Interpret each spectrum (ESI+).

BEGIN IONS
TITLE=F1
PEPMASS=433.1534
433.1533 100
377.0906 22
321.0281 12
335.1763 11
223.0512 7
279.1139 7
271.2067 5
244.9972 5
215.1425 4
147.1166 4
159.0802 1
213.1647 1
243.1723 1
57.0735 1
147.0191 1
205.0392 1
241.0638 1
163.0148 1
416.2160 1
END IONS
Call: C24H27NaO4P+; most likely C24H27O4P as [M+Na]+. No structure assigned. This ion alone may not settle the call. Confidence 0.76. It comes off at 2.1 min.
Peaks:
  433.1533 precursor
  377.0906 C20H19NaO4P+ (C4H8 lost)
  321.0281 C16H11NaO4P+
  244.9972 C10H7NaO4P+
  213.1647 C16H21+
  159.0802 C11H11O+
  147.1166 C11H15+
  147.0191 C3H9NaO3P+

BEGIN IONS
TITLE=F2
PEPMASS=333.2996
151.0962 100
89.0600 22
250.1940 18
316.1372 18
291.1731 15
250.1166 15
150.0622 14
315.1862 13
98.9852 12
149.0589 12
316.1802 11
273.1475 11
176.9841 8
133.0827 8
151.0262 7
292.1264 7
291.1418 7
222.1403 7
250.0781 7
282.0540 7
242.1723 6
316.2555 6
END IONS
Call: C19H41O4+; most likely C19H40O4 as [M+H]+. No structure assigned. It comes off at 2.2 min.

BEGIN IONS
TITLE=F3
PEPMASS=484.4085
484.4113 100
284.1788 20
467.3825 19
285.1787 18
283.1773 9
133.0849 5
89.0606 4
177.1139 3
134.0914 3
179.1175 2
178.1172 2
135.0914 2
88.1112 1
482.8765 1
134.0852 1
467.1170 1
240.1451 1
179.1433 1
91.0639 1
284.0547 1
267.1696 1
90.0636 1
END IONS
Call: Neutral losses: NH3 to 467.3825. Fragments with one fitting formula: 135.0914 C8H11N2+, 89.0606 C4H9O2+, 88.1112 C5H14N+. Often a marker: 89.0606 (polyethylene glycol unit); isomers are possible. It comes off at 2.1 min.

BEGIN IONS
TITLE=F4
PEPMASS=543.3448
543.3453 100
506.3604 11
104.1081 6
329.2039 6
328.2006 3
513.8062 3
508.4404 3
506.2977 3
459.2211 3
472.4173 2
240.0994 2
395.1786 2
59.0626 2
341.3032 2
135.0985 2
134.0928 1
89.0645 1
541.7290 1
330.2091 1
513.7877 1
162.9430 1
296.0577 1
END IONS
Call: Fragments with one fitting formula: 104.1081 C5H14NO+. Often a marker: 104.1081 (choline); isomers are possible. It comes off at 2.4 min.

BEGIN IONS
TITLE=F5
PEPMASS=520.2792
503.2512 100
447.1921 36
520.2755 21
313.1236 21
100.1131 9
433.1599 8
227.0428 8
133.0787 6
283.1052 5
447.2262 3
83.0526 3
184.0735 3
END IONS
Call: Fragments with one fitting formula: 100.1131 C6H14N+. It comes off at 2.1 min.

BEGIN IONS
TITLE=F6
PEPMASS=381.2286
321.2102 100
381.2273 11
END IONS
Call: Neutral losses: C2H4O2 to 321.2102. Ranked ion formulas (unconfirmed): C22H29N4O2+ (77% of fragment height). It comes off at 2.5 min.

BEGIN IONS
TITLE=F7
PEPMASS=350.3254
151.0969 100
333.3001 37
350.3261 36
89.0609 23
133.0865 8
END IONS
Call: Tentatively 2-[2-(2-tridecoxyethoxy)ethoxy]ethanol, CCCCCCCCCCCCCOCCOCCOCCO or a related isomer (C19H40O4, [M+NH4]+). Likely class: Organooxygen compounds. Confidence 0.51. It comes off at 2.3 min.
Chance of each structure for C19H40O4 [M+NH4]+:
  0.51 2-[2-(2-tridecoxyethoxy)ethoxy]ethanol, CCCCCCCCCCCCCOCCOCCOCCO
  0.49 none of these
Peaks:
  350.3261 precursor
  333.3001 C19H41O4+ (NH3 lost)
  151.0969 C6H15O4+

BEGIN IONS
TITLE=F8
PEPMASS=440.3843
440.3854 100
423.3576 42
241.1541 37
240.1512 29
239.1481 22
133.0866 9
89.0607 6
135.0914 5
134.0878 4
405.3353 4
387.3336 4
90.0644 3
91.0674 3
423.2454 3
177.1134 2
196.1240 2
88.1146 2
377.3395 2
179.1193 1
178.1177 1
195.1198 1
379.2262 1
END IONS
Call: Neutral losses: NH3 to 423.3576. Fragments with one fitting formula: 135.0914 C8H11N2+, 133.0866 C6H13O3+, 89.0607 C4H9O2+. Often a marker: 133.0866 (polyethylene glycol unit); isomers are possible. It comes off at 2.1 min.

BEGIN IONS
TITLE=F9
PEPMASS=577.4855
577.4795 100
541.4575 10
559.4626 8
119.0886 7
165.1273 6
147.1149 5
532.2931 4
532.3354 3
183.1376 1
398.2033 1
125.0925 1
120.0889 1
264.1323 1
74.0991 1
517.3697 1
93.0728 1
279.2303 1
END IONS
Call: Tentative composition C36H65O5+. A better scan would help confirm this. It comes off at 2.0 min.

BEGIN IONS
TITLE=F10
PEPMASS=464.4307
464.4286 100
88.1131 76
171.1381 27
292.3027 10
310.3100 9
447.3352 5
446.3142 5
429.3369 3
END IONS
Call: Fragments with one fitting formula: 88.1131 C5H14N+. It comes off at 2.2 min.

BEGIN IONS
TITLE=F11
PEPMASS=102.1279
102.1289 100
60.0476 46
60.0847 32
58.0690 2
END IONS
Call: Tentative composition C6H16N+. It comes off at 2.3 min.

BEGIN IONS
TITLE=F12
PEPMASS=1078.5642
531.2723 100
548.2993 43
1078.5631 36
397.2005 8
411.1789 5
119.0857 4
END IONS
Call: Tentative composition C66H80NO12+. This ion alone may not settle the call. Much of the strong signal is not assigned to this ion. It comes off at 2.2 min.

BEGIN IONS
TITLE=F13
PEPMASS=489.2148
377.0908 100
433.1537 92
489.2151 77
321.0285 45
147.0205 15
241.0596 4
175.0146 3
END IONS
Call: Tentative composition C23H39O7P2+. This ion alone may not settle the call. Confidence 0.80. It comes off at 2.1 min.
Peaks:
  489.2151 precursor
  433.1537 C19H31O7P2+ (C4H8 lost)
  377.0908 C15H23O7P2+
  321.0285 C11H15O7P2+
  147.0205 C5H8O3P+

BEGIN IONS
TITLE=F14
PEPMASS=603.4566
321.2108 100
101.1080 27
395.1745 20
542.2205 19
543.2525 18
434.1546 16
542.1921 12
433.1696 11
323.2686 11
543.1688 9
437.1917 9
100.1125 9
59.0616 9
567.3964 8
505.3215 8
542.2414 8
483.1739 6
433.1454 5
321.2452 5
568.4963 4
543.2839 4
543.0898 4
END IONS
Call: Fragments with one fitting formula: 101.1080 C5H13N2+, 100.1125 C6H14N+, 59.0616 C2H7N2+. It comes off at 2.5 min.

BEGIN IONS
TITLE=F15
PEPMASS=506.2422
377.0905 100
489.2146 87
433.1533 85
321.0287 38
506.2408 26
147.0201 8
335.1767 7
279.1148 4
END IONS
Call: C23H42NO7P2+; most likely C23H38O7P2 as [M+NH4]+. No structure assigned. Confidence 0.81. It comes off at 2.1 min.
Chance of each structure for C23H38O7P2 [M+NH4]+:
  0.18 CC(C)(C)c1cc(C(C)(C)C)c(OP2OCC3(CO2)COP(=O)(O)OC3)c(C(C)(C)C)c1 (in silico)
  0.82 none of these
Peaks:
  506.2408 precursor
  489.2146 C23H39O7P2+ (NH3 lost)
  433.1533 C19H31O7P2+ (C4H11N lost)
  377.0905 C15H23O7P2+
  321.0287 C11H15O7P2+
  147.0201 C5H8O3P+

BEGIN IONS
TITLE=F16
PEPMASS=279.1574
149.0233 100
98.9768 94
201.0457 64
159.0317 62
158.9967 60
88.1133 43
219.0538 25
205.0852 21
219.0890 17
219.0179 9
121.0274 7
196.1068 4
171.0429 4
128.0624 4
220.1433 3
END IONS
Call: Probably not a sample metabolite as such: calcium adduct ion, CaC10H27N2O4+. Confidence 0.73. It comes off at 2.5 min.

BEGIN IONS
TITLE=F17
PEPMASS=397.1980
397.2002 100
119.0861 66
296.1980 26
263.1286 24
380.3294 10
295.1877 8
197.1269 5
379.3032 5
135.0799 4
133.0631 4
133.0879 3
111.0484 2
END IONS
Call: Tentative composition C24H29O5+. A better scan would help confirm this. Confidence 0.89. It comes off at 2.2 min.
Chance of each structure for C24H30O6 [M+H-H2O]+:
  0.17 Dimethyldibenzylidene sorbitol, Cc1ccc(C2OC3COC(c4ccc(C)c(C)c4)OC3C(C(O)CO)O2)cc1C
  0.06 Cc1ccc(C)c(C2OC3COC(c4cc(C)ccc4C)OC3C(C(O)CO)O2)c1
  0.77 none of these
Peaks:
  397.2002 precursor
  263.1286 C15H19O4+
  135.0799 C9H11O+
  119.0861 C9H11+

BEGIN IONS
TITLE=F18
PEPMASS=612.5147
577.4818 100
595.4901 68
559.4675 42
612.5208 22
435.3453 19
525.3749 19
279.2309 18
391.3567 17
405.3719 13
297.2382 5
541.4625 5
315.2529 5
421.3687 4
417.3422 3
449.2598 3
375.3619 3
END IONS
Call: C36H70NO6+; most likely C36H66O6 as [M+NH4]+. No structure assigned. Confidence 0.86. It comes off at 2.4 min.
Peaks:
  612.5208 precursor
  595.4901 C36H67O6+ (NH3 lost)
  577.4818 C36H65O5+ (H2O + NH3 lost)
  541.4625 C36H61O3+ (H9NO3 lost)
  405.3719 C27H49O2+
  391.3567 C26H47O2+
  315.2529 C18H35O4+
  279.2309 C18H31O2+

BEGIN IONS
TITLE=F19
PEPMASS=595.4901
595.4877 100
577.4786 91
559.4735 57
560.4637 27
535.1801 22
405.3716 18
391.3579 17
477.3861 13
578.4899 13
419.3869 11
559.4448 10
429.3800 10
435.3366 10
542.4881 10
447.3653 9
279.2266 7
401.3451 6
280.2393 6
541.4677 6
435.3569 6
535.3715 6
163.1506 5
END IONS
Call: Neutral losses: H2O to 577.4786, 2 H2O to 559.4735. It comes off at 2.3 min.

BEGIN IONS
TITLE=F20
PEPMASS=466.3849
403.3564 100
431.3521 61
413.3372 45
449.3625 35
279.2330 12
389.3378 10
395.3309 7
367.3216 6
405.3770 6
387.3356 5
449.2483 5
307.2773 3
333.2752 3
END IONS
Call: A weak lead: FA 28:4;O2, C28H48O4, [M+NH4]+. Confidence 0.58. It comes off at 2.0 min.
Peaks:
  449.3625 C28H49O4+ (NH3 lost)
  431.3521 C28H47O3+ (H2O + NH3 lost)
  403.3564 C27H47O2+ (CH5NO2 lost)
  395.3309 C28H43O+ (H9NO3 lost)
  367.3216 C23H43O3+ (C5H9NO lost)
  279.2330 C18H31O2+

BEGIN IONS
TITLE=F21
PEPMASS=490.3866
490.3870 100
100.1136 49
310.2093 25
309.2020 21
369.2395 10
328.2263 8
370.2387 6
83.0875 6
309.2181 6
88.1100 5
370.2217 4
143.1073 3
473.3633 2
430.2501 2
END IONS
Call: The ion is C30H52NO4+. A better scan would help confirm this. It comes off at 2.5 min.

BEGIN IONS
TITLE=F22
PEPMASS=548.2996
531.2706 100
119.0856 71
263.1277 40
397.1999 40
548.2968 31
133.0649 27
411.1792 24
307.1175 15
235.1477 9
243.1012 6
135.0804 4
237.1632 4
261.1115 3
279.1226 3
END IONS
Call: C33H42NO6+; most likely C33H38O6 as [M+NH4]+. No structure assigned. Confidence 0.89. It comes off at 2.1 min.
Peaks:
  548.2968 precursor
  531.2706 C33H39O6+ (NH3 lost)
  411.1792 C24H27O6+
  397.1999 C24H29O5+
  307.1175 C16H19O6+
  263.1277 C15H19O4+
  243.1012 C15H15O3+
  235.1477 C18H19+
  135.0804 C9H11O+
  133.0649 C9H9O+
  119.0856 C9H11+

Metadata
Species: Homo sapiens
Study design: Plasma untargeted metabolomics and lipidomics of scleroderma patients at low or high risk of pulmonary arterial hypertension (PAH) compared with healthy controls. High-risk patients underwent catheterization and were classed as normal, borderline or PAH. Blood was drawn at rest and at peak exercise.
Clinical group: healthy control
Material: plasma
Treatment: rest
Method: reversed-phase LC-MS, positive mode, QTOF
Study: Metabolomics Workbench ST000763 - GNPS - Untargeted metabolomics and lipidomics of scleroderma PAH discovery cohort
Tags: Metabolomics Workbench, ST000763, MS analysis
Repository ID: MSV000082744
